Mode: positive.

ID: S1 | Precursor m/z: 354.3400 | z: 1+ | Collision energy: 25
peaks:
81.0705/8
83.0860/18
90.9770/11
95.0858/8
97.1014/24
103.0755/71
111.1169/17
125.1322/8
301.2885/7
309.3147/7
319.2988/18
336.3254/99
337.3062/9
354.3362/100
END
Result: Fragments with one fitting formula: 125.1322 C9H17+, 111.1169 C8H15+, 103.0755 C5H11O2+, 97.1014 C7H13+, 95.0858 C7H11+, 83.0860 C6H11+, 81.0705 C6H9+. Elutes at 143 s.

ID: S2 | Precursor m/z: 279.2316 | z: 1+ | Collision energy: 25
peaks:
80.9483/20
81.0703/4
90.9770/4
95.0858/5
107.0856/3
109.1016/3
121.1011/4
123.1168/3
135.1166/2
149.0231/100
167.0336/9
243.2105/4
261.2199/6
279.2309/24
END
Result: The ion is C18H31O2+. Some main peaks are unassigned, so the spectrum may be mixed. The spectrum may be mixed. Elutes at 137 s.

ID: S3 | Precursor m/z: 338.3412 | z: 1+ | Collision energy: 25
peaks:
81.0702/8 C6H9+
83.0859/13 C6H11+
95.0857/8 C7H11+
97.1016/12 C7H13+
109.1016/7 C8H13+
111.1169/8 C8H15+
114.0913/6 C6H12NO+
121.1015/7 C9H13+
123.1163/6 C9H15+
135.1168/9 C10H15+
149.1324/8 C11H17+
303.3031/16
321.3144/20
338.3401/100 C22H44NO+ precursor
END
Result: The ion is C22H44NO+. Likely class: Fatty Acyls. Elutes at 214 s.

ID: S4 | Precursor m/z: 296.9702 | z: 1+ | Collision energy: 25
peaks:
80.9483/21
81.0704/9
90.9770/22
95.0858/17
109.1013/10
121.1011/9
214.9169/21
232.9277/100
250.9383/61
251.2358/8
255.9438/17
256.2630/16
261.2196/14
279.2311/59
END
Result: Fragments with one fitting formula: 95.0858 C7H11+, 81.0704 C6H9+. The spectrum may be mixed. Elutes at 140 s.

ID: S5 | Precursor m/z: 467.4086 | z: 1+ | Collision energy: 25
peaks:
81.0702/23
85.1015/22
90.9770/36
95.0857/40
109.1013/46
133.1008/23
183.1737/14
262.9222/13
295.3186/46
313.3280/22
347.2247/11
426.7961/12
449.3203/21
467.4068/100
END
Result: Fragments with one fitting formula: 133.1008 C10H13+, 109.1013 C8H13+, 95.0857 C7H11+, 85.1015 C6H13+, 81.0702 C6H9+. The spectrum may be mixed. Elutes at 210 s.

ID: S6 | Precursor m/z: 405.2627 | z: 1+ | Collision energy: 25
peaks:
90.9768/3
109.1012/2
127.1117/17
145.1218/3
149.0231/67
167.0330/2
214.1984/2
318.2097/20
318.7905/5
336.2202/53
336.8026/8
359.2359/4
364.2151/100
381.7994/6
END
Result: Ion C24H37O5+, likely [M+H]+ of C24H36O5; structure open. Some main peaks are unassigned, so the spectrum may be mixed. Elutes at 132 s.

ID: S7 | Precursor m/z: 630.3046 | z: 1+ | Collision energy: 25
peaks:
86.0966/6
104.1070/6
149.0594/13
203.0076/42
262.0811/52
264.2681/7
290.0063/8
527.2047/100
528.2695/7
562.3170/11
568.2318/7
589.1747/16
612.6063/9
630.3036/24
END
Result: Candidate ion formulas, none certain: C25H54NNaO11PS+ (score 0.75, explains 84%). The first would be C25H54NO11PS as [M+Na]+. If C25H54NNaO11PS+: main product ions: 562.3170 C24H53NO9PS+, 527.2047 C20H41NaO10PS+, 264.2681 C18H34N+, 149.0594 C9H9O2+, 104.1070 C5H14NO+, 86.0966 C5H12N+. Elutes at 163 s.

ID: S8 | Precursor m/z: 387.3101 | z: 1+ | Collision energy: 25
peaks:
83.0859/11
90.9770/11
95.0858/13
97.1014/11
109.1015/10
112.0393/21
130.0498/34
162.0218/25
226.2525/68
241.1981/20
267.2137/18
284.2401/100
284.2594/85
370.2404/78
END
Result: Fragments with one fitting formula: 130.0498 C5H8NO3+, 112.0393 C5H6NO2+, 109.1015 C8H13+, 97.1014 C7H13+, 95.0858 C7H11+, 83.0859 C6H11+. The spectrum may be mixed. Elutes at 162 s.

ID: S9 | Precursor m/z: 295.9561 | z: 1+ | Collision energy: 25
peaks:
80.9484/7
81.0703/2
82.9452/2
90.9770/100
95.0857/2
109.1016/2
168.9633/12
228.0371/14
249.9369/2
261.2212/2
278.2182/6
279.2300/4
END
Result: Reads as inorganic or metal-containing ion. Elutes at 224 s.

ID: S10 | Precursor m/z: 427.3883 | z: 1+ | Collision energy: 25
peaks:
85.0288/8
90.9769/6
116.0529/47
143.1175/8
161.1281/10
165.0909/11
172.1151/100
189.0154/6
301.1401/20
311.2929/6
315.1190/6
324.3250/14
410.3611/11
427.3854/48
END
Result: Fragments with one fitting formula: 161.1281 C7H17N2O2+, 143.1175 C7H15N2O+, 85.0288 C4H5O2+. The spectrum may be mixed. Elutes at 148 s.

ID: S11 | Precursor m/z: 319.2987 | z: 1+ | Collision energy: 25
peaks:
81.0703/24 C6H9+
85.0652/19 C5H9O+
95.0858/18 C7H11+
109.0650/14 C7H9O+
109.1014/29 C8H13+
127.0755/12
133.1011/70 C10H13+
137.0959/17 C9H13O+
147.0802/27
149.0960/17 C10H13O+
155.1064/32
255.1741/14
278.2450/32
319.3008/100 C22H39O+ precursor
END
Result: Ion formula probably C22H39O+. This ion alone may not settle the call. The spectrum may be mixed. Elutes at 167 s.

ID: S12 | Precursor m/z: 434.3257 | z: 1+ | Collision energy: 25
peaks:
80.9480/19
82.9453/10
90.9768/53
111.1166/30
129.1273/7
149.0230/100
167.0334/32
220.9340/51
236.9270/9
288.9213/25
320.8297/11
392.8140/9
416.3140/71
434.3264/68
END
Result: The ion is C26H44NO4+. Elutes at 235 s.

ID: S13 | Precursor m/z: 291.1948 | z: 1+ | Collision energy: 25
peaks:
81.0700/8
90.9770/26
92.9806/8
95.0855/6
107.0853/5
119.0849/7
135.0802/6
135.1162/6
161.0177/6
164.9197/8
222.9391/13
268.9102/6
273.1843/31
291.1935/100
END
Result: Losses from the precursor: H2O to 273.1843. Fragments with one fitting formula: 135.0802 C9H11O+, 107.0853 C8H11+, 95.0855 C7H11+, 81.0700 C6H9+. Elutes at 211 s.

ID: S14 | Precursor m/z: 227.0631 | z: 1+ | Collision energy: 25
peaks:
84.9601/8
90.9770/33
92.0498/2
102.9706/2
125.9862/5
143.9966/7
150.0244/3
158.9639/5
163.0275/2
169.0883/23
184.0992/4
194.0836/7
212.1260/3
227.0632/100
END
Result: Ion formula probably C13H11N2S+. The spectrum may be mixed. Elutes at 129 s.

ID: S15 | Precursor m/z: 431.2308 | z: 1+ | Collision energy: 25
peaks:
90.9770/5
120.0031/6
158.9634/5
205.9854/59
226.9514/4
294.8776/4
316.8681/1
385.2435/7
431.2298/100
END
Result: Candidate ion formulas, none certain: C18H41O7P2+ (score 0.12, explains 33%). Elutes at 159 s.

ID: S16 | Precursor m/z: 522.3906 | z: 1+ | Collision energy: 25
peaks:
86.0967/8 C5H12N+
90.9769/20
104.1072/55 C5H14NO+
181.0261/6 C5H10O5P+
184.0730/53 C5H15NO4P+
220.9348/5
240.0998/7 C8H19NO5P+
282.9061/6
324.8951/5
381.8022/5
404.8735/4
454.8505/6
504.5060/7
522.3914/100 C27H57NO6P+ precursor
END
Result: Tentatively the lipid LPC O-19:1 (C27H56NO6P, [M+H]+). This scan alone may not settle the call. The spectrum may be mixed. Elutes at 225 s.

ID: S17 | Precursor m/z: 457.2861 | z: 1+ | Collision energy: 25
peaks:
90.9769/4
345.1609/10 C20H26O3P+
401.2233/100 C24H34O3P+ loss of C4H8
457.2841/18 C28H42O3P+ precursor
END
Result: Ion formula probably C28H42O3P+. This ion alone may not settle the call. Elutes at 224 s.

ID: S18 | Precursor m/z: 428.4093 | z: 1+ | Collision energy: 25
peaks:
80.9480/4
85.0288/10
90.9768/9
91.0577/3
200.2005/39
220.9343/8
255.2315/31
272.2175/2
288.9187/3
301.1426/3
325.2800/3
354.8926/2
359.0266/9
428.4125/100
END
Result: Candidate ion formulas, none certain: C26H54NO3+ (score 0.75, explains 41%). The first would be C26H53NO3 as [M+H]+. If C26H54NO3+: main product ions: 255.2315 C16H31O2+, 200.2005 C12H26NO+, 85.0288 C4H5O2+. Elutes at 193 s.

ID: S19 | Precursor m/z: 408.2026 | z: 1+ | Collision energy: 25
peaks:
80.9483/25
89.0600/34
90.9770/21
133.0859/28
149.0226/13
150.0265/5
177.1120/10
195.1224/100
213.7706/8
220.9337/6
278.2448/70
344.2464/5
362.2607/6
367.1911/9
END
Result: Fragments with one fitting formula: 133.0859 C6H13O3+, 89.0600 C4H9O2+. Commonly read as 133.0859 (polyethylene glycol unit), 89.0600 (polyethylene glycol unit), though other structures fit. Elutes at 168 s.

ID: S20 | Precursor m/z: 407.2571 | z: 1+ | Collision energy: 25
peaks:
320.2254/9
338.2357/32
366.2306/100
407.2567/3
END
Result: Candidate ion formulas, none certain: C19H39N2O5S+ (score 0.10, explains 95%). Elutes at 180 s.

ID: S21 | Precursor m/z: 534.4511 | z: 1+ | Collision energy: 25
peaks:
87.0443/1
219.1739/10 C15H23O+
256.2629/32 C16H34NO+
274.2741/1
305.2104/2 C19H29O3+
478.3852/1
534.4504/100 C33H60NO4+ precursor
END
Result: Ion formula probably C33H60NO4+. Elutes at 145 s.
Ranked candidates for C33H59NO4 [M+H]+: CCCCCCCCCCCCN(CCO)CCOC(=O)CCc1cc(C(C)(C)C)c(O)c(C(C)(C)C)c1 (in silico) 0.13; something else 0.87

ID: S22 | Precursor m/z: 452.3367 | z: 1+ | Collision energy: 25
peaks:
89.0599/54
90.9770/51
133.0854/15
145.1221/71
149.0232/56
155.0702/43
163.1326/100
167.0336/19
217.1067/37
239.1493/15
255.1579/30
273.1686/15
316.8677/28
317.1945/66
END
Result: Fragments with one fitting formula: 163.1326 C8H19O3+, 155.0702 C8H11O3+, 145.1221 C8H17O2+, 89.0599 C4H9O2+. Commonly read as 89.0599 (polyethylene glycol unit), though other structures fit. Elutes at 200 s.

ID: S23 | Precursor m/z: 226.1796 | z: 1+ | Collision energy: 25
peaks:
81.0703/33 C6H9+
90.9769/77
95.0858/34 C7H11+
107.0857/28 C8H11+
131.0854/18 C10H11+ loss of C3H13NO2
149.1323/15 C11H17+ loss of C2H7NO2
158.9637/14
161.9691/26
163.1478/31 C12H19+ loss of CH5NO2
173.1321/73 C13H17+ loss of 2 H2O + NH3
180.1742/20 C12H22N+ loss of CH2O2
191.1426/20 C13H19O+ loss of H2O + NH3
209.1531/27 C13H21O2+ loss of NH3
226.1797/100 C13H24NO2+ precursor
END
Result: The ion is C13H24NO2+. Elutes at 185 s.

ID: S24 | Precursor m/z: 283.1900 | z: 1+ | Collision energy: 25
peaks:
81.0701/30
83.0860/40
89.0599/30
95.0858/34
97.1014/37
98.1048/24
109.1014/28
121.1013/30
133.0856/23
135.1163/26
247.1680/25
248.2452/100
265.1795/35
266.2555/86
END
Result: Ion formula probably C16H27O4+. The spectrum may be mixed. Elutes at 234 s.

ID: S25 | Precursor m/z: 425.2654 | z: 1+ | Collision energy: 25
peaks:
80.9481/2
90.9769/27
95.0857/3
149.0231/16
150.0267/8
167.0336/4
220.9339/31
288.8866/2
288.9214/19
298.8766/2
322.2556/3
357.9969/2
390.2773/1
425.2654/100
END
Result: Fragments with one fitting formula: 149.0231 C8H5O3+, 95.0857 C7H11+. Commonly read as 149.0231 (phthalate), though other structures fit. Elutes at 128 s.

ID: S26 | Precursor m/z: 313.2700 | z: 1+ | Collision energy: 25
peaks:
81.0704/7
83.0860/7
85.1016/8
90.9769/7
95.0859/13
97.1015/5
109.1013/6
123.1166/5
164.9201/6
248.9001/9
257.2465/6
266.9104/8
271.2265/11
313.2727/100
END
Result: Fragments with one fitting formula: 109.1013 C8H13+, 97.1015 C7H13+, 95.0859 C7H11+, 85.1016 C6H13+, 83.0860 C6H11+, 81.0704 C6H9+. Elutes at 229 s.

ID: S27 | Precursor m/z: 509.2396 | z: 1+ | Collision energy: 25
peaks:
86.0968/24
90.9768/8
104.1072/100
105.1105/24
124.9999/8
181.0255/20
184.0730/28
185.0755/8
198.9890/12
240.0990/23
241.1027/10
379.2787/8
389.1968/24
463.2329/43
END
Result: Fragments with one fitting formula: 104.1072 C5H14NO+, 86.0968 C5H12N+. Commonly read as 104.1072 (choline), though other structures fit. The spectrum may be mixed. Elutes at 191 s.

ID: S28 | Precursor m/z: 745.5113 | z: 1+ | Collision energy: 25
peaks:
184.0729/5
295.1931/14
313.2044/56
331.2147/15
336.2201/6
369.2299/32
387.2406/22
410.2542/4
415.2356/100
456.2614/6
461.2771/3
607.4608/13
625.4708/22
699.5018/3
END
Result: Candidate ion formulas, none certain: C39H74N2O9P+ (score 0.36, explains 94%). Elutes at 183 s.

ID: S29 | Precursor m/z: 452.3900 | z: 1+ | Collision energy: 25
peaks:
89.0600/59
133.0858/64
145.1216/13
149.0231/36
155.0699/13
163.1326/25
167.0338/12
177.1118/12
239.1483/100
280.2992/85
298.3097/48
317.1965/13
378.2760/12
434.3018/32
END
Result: Fragments with one fitting formula: 163.1326 C8H19O3+, 149.0231 C8H5O3+, 133.0858 C6H13O3+, 89.0600 C4H9O2+. Commonly read as 149.0231 (phthalate), 133.0858 (polyethylene glycol unit), 89.0600 (polyethylene glycol unit), though other structures fit. The spectrum may be mixed. Elutes at 161 s.

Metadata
Source: Homo sapiens
Mass spectrometer: ABI Sciex 6600 TripleTOF
Study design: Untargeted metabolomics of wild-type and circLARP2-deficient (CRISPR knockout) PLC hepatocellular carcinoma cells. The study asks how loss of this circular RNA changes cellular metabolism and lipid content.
Material: Cultured cells
Genotype: wild type
Strain: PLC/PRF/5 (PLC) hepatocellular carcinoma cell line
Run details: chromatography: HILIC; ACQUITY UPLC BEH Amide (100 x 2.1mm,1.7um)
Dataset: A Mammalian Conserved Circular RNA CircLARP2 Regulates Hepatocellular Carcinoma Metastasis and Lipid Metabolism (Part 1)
